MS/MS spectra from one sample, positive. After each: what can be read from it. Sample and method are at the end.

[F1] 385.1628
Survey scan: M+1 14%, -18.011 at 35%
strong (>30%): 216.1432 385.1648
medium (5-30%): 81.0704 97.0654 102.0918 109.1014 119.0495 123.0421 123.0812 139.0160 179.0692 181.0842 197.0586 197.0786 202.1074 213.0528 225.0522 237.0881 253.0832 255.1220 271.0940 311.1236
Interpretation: Small ions: 123.0812 C8H11O+, 109.1014 C8H13+, 102.0918 C5H12NO+, 97.0654 C6H9O+, 81.0704 C6H9+. tR 1.3 min.

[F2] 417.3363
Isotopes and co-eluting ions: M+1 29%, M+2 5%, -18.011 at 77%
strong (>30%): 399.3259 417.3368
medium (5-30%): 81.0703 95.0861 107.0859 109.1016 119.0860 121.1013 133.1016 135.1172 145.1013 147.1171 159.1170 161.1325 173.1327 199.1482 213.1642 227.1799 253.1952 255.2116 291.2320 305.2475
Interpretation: Composition C27H45O3+; not identified further. May be an in-source fragment. tR 1.3 min.

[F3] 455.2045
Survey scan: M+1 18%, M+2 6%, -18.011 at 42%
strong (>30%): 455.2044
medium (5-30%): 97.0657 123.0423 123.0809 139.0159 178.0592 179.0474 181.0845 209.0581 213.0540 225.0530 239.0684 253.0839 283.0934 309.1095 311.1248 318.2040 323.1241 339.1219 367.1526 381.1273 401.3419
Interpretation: Small ions: 123.0809 C8H11O+, 97.0657 C6H9O+. tR 1.4 min.

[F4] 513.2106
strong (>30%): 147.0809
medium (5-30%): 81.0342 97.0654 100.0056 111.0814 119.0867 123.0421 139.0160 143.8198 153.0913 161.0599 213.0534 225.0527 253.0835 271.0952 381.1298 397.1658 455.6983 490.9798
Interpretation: Small ions: 111.0814 C7H11O+, 97.0654 C6H9O+, 81.0342 C5H5O+. The spectrum may be mixed. tR 1.4 min.

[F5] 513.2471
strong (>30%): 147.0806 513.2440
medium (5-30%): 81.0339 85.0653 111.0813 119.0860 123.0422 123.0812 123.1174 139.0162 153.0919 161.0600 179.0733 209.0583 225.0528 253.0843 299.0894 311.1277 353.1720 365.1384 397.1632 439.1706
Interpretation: Small ions: 153.0919 C9H13O2+, 123.1174 C9H15+, 123.0812 C8H11O+, 119.0860 C9H11+, 111.0813 C7H11O+, 85.0653 C5H9O+, 81.0339 C5H5O+. The spectrum may be mixed. tR 1.4 min.

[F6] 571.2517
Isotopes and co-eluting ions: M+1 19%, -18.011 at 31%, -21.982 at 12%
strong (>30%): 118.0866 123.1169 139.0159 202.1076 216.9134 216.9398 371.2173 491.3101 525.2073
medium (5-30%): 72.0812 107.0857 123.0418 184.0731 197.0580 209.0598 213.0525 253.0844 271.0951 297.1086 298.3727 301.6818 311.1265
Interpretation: Small ions: 123.1169 C9H15+, 118.0866 C5H12NO2+, 107.0857 C8H11+, 72.0812 C4H10N+. tR 1.5 min.

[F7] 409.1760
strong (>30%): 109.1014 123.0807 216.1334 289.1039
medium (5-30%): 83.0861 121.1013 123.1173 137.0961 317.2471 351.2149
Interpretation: Small ions: 123.1173 C9H15+, 123.0807 C8H11O+, 121.1013 C9H13+, 109.1014 C8H13+, 83.0861 C6H11+. The spectrum may be mixed. tR 1.6 min.

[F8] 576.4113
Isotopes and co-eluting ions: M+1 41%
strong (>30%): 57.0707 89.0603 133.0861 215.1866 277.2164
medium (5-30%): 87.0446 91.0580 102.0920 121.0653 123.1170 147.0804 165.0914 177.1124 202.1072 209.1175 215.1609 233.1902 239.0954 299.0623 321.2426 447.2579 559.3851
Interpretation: Tentatively Anapoe-X-114, CC(C)(C)CC(C)(C)c1ccc(OCCOCCOCCOCCOCCOCCOCCOCCO)cc1 (C30H54O9, [M+NH4]+). tR 2.0 min.
Annotated peaks: m/z 57.0707 C4H9+; m/z 87.0446 C4H7O2+; m/z 89.0603 C4H9O2+; m/z 121.0653 C8H9O+; m/z 123.1170 C9H15+; m/z 133.0861 C6H13O3+; m/z 147.0804 C10H11O+; m/z 165.0914 C10H13O2+; m/z 177.1124 C8H17O4+; m/z 209.1175 C12H17O3+; m/z 233.1902 C16H25O+; m/z 559.3851 C30H55O9+ (NH3 lost)
Chance of each structure for C30H54O9 [M+NH4]+: Anapoe-X-114, CC(C)(C)CC(C)(C)c1ccc(OCCOCCOCCOCCOCCOCCOCCOCCO)cc1 (0.51); CCCCCCCCc1ccc(OCCOCCOCCOCCOCCOCCOCCOCCO)cc1 (0.11); other (0.38)

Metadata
Species: Danio rerio
Instrument: Thermo Q Exactive HF-X Orbitrap
Genotype: wild type
Material: muscle
Time: 4 weeks
Method: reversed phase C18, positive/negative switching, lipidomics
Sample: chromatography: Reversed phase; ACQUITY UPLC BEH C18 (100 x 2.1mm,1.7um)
Data set: Lipidomics of Tango2 Deficient and Wildtype Zebrafish Muscle Tissue
